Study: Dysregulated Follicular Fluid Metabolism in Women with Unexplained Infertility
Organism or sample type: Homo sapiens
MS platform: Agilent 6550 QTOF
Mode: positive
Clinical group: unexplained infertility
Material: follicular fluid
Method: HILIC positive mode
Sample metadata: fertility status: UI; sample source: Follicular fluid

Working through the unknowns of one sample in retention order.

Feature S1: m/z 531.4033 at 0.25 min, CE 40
104.9992(100) = C3H5O2S+
116.0698(3)
119.0837(3)
121.0628(7) = C8H9O+
123.0074(4)
143.0167(7)
164.9919(5)
173.1335(5) = C10H21S+
199.1263(3)
397.1723(3)
Annotation: Ion formula probably C30H59O5S+. This spectrum alone may not be enough to confirm it.
Chance of each structure for C30H58O5S [M+H]+: Didodecyl 3,3'-sulphinylbispropionate, CCCCCCCCCCCCOC(=O)CC[S+]([O-])CCC(=O)OCCCCCCCCCCCC (0.11) | CCCCCCCCCCCCOC(=O)CCSCC(O)C(=O)OCCCCCCCCCCCC (0.04) | CCCCCCCCCCCCOC(=O)CCSCCC(=O)OCCCCCCCCCCCCO (in silico) (0.03) | CCCCCCCCCCCCOC(=O)CCSCCC(=O)OCCCCCCC(O)CCCCC (0.03) | something else (0.79)

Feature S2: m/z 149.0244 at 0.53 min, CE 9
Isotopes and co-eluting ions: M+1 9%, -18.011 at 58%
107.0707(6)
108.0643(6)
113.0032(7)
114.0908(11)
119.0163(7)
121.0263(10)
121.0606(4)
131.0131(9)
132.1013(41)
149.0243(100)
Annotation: Mass differences fit H2O to 131.0131, 2 H2O to 113.0032. No confident formula. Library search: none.

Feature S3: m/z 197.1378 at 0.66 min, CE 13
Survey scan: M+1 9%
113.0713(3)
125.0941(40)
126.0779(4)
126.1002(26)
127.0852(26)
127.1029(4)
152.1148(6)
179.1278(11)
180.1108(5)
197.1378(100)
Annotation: Mass differences fit NH3 to 180.1108, H2O to 179.1278. Fragments with one fitting formula: 127.0852 C6H11N2O+. No confident formula. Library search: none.

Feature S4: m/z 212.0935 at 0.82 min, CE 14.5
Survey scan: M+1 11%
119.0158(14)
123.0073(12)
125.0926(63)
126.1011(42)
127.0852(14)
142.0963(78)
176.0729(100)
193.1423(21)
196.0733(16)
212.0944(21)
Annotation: Mass differences fit 2 H2O to 176.0729. Fragments with one fitting formula: 126.1011 C6H12N3+. No confident formula. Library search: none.

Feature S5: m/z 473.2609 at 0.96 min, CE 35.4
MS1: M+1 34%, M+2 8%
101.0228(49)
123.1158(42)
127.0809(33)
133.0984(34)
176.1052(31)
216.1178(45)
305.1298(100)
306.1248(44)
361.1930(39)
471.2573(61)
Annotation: Fragments with one fitting formula: 123.1158 C9H15+. No confident formula. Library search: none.

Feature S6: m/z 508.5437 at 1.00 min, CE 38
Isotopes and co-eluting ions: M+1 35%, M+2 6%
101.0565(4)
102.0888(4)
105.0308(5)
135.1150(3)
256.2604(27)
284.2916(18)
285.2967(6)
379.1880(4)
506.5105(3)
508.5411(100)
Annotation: No confident formula. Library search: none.

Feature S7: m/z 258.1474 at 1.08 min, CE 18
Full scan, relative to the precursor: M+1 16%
124.1114(10) = C8H14N+
125.1137(1)
135.0428(1) = C8H7O2+
258.1474(100) = C16H20NO2+ precursor
Annotation: Ion formula probably C16H20NO2+.

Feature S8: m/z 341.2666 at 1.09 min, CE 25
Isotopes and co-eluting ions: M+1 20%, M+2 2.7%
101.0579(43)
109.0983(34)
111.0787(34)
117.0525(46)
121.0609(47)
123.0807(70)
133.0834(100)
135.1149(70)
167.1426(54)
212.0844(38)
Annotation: Ion formula probably C20H37O4+. This scan alone may not settle the call.

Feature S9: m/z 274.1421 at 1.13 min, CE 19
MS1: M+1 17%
100.0744(2) = C5H10NO+
122.0941(3)
135.0424(4) = C8H7O2+
140.1044(1)
159.0785(1) = C11H11O+
187.0722(2)
201.0876(2)
256.1305(9) = C16H18NO2+ (loss of H2O)
257.1381(1) = C16H19NO2+•
274.1422(100) = C16H20NO3+ precursor
Annotation: Ion C16H20NO3+, likely [M+H]+ of C16H19NO3; structure open.

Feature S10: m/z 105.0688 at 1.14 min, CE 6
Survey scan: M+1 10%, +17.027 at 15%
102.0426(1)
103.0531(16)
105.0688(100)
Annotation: The ion is C8H9+. Possibly formed in the source.

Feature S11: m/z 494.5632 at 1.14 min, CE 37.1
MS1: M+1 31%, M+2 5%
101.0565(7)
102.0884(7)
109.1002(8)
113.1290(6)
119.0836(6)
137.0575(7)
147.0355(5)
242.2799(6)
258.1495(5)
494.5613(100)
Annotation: Ion formula probably C34H72N+. Possibly formed in the source.

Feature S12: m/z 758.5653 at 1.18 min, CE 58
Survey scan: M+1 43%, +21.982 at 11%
124.9989(12) = C2H6O4P+
184.0721(100) = C5H15NO4P+
Annotation: Likely the lipid PC 34:2 (C42H80NO8P, [M+H]+).

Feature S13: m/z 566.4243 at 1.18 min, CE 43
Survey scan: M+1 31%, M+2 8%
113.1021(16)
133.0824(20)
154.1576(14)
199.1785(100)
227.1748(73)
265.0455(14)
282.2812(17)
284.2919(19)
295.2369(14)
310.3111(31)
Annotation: Ion formula probably C30H56N5O5+. This spectrum alone may not be enough to confirm it.

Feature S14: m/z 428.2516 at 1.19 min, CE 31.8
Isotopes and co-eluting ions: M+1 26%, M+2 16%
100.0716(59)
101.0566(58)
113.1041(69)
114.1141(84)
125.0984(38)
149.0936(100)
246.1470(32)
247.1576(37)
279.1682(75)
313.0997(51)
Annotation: Candidate ion formulas, none certain: C24H34N3O4+ (score 0.20, explains 42%). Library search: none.

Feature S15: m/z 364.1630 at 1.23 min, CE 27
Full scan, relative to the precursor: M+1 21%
151.0480(15) = C7H7N2O2+
196.1104(35) = C14H14N+
198.0900(100) = C13H12NO+
199.0925(15)
200.1063(23)
213.1104(23)
214.1191(21)
252.1027(29)
308.1001(34) = C17H14N3O3+ (loss of C4H8)
364.1627(70) = C21H22N3O3+ precursor
Annotation: Likely Austamide, CC1(C)C=CN2C(=O)C3=CCCN3C(=O)C2CC12Nc1ccccc1C2=O or a close isomer (C21H21N3O3, [M+H]+).
Chance of each structure for C21H21N3O3 [M+H]+: Austamide, CC1(C)C=CN2C(=O)C3=CCCN3C(=O)C2CC12Nc1ccccc1C2=O (0.32) | CC(C)=CC1N2C(=O)C3=CCCN3C(=O)C2CC12C(=O)Nc1ccccc12 (0.17) | CC1(C)C=CN2C(=O)C3=CCCN3C(=O)C2CC2(O)C1=Nc1ccccc12 (0.14) | something else (0.37)

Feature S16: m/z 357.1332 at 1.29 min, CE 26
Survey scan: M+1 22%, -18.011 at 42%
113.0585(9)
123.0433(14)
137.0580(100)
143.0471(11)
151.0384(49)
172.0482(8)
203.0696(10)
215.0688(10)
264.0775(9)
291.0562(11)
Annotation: Fragments with one fitting formula: 113.0585 C6H9O2+. No confident formula. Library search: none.

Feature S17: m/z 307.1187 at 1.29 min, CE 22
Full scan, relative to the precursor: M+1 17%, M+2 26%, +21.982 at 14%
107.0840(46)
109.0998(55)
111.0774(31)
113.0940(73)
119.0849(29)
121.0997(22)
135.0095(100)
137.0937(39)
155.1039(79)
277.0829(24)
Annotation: Fragments with one fitting formula: 121.0997 C9H13+, 109.0998 C8H13+, 107.0840 C8H11+. No confident formula. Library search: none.

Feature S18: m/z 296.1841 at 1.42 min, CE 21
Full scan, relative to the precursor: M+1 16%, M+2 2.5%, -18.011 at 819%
100.0738(2) = C5H10NO+
106.0609(2)
124.0744(9) = C7H10NO+
126.0896(3) = C7H12NO+
150.0899(2) = C9H12NO+
164.0900(2) = C6H14NO4+
234.1464(1) = C14H20NO2+ (loss of C2H6O2)
252.1573(6) = C14H22NO3+ (loss of C2H4O)
278.1717(2) = C16H24NO3+ (loss of H2O)
296.1837(100) = C16H26NO4+ precursor
Annotation: Ion formula probably C16H26NO4+.

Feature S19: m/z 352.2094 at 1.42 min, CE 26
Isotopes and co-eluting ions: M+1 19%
124.1109(63) = C8H14N+
125.1131(5)
137.0574(9) = C8H9O2+
161.0564(4)
187.0732(5) = C12H11O2+
191.1025(4)
309.1954(4)
336.1209(8)
337.1258(5)
352.2100(100) = C19H30NO5+ precursor
Annotation: Ion formula probably C19H30NO5+.

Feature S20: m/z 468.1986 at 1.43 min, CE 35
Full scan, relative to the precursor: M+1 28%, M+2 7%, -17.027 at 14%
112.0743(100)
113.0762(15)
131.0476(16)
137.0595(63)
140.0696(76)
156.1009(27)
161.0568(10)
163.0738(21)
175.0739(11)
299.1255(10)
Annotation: Fragments with one fitting formula: 140.0696 C7H10NO2+, 112.0743 C6H10NO+. No confident formula. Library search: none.

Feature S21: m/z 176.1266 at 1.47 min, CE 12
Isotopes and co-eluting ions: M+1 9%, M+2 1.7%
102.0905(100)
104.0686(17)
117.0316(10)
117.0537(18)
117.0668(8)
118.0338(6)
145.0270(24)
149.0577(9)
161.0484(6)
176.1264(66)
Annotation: Mass differences fit C3H9N to 117.0537. Fragments with one fitting formula: 117.0537 C5H9O3+, 102.0905 C5H12NO+. Candidate ion formulas, none certain: C8H18NO3+ (score 0.20, explains 27%). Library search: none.

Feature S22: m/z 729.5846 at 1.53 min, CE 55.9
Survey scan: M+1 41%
104.1054(4)
110.1045(2)
118.0863(2)
124.9984(20) = C2H6O4P+
129.0548(2)
137.0568(3)
137.0813(3)
146.9810(6)
165.9908(2)
184.0714(100) = C5H15NO4P+
Annotation: Ion C41H82N2O6P+, likely [M+H]+ of C41H81N2O6P; structure open. Class: Sphingolipids.

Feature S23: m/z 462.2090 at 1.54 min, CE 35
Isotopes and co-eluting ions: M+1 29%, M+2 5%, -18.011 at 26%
103.0376(11) = C4H7O3+
117.0324(12) = C8H5O+
133.0263(9) = C8H5O2+
137.0583(6) = C8H9O2+
145.0272(77) = C9H5O2+
146.0295(7)
147.0433(7) = C9H7O2+
149.0588(9) = C9H9O2+
177.0528(100) = C10H9O3+
178.0557(12)
Annotation: Ion formula probably C24H32NO8+.

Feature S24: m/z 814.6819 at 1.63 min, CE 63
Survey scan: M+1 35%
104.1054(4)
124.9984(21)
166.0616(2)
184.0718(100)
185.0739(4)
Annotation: Lipid SM 42:2;O2 (C47H93N2O6P, [M+H]+); chains and positions are not fixed. The selected precursor is its M+1 isotope peak.

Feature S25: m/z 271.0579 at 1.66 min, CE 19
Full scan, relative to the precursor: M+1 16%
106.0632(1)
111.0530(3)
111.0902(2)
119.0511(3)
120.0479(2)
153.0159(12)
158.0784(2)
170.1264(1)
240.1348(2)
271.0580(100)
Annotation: Ion formula probably C15H11O5+.

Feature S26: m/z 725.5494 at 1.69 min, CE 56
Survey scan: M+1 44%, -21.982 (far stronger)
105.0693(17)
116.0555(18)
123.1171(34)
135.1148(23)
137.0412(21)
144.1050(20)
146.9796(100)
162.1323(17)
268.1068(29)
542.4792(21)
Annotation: Fragments with one fitting formula: 105.0693 C8H9+. No confident formula. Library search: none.

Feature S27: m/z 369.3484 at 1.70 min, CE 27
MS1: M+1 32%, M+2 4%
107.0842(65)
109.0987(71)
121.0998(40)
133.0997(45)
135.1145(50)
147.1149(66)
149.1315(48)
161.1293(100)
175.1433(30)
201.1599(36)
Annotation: The ion is C27H45+. This scan alone may not settle the call.

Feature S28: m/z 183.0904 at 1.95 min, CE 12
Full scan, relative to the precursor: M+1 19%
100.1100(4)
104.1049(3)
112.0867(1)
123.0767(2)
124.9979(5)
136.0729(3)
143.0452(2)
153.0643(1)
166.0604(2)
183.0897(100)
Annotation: The ion is C12H11N2+. Another ion of the same compound would help confirm this.

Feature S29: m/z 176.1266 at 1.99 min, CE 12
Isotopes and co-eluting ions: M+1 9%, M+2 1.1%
102.0901(100) = C5H12NO+ (loss of C3H6O2)
103.0921(9)
104.0693(20) = C4H10NO2+ (loss of C4H8O)
117.0297(5)
145.0261(8)
176.1255(60) = C8H18NO3+ precursor
Annotation: Ion formula probably C8H18NO3+.

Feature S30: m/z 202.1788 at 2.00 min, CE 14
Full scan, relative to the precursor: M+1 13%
102.0900(96) = C5H12NO+
103.0199(9)
103.0929(19)
111.0420(4)
123.1141(8)
128.1059(13) = C7H14NO+ (loss of C4H10O)
141.0402(4)
145.0177(4)
160.0737(10)
202.1780(100) = C11H24NO2+ precursor
Annotation: [M+H]+ of C11H23NO2; best candidate, uncertain: 4-Hydroxy-1-(2-hydroxyethyl)-2,2,6,6-tetramethylpiperidine, CC1(C)CC(O)CC(C)(C)N1CCO. Class: Piperidines. This scan alone may not settle the call.
Chance of each structure for C11H23NO2 [M+H]+: 4-Hydroxy-1-(2-hydroxyethyl)-2,2,6,6-tetramethylpiperidine, CC1(C)CC(O)CC(C)(C)N1CCO (0.66) | 1-(2-hydroxyethyl)-2,2,5,6-tetramethylpiperidin-4-ol, CC1C(O)CC(C)(C)N(CCO)C1C (0.03) | something else (0.31)

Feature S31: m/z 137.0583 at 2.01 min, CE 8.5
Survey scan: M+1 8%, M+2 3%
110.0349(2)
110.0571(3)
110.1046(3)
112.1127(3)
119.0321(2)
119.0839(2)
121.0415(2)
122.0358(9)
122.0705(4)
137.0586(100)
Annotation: No confident formula. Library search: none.

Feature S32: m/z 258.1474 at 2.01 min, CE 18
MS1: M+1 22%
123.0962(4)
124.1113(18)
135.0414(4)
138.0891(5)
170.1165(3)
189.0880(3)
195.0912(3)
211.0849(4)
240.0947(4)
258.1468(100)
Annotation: Fragments with one fitting formula: 124.1113 C8H14N+. Candidate ion formulas, none certain: C16H20NO2+ (score 0.21, explains 20%). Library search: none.

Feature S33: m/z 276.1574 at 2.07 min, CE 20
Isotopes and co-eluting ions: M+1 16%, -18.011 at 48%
100.0751(24) = C5H10NO+
123.1031(18)
124.1098(17)
126.0894(18) = C7H12NO+
128.1046(26)
135.0419(31) = C8H7O2+
203.1044(19) = C13H15O2+ (loss of C3H7NO)
232.1305(38) = C14H18NO2+ (loss of C2H4O)
257.1259(34)
276.1566(100) = C16H22NO3+ precursor
Annotation: Ion formula probably C16H22NO3+. This spectrum alone may not be enough to confirm it.

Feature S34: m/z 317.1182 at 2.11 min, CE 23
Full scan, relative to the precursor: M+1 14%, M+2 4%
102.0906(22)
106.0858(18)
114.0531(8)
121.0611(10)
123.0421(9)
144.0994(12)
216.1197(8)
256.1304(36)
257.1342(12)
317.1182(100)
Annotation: Fragments with one fitting formula: 102.0906 C5H12NO+. No confident formula. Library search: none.
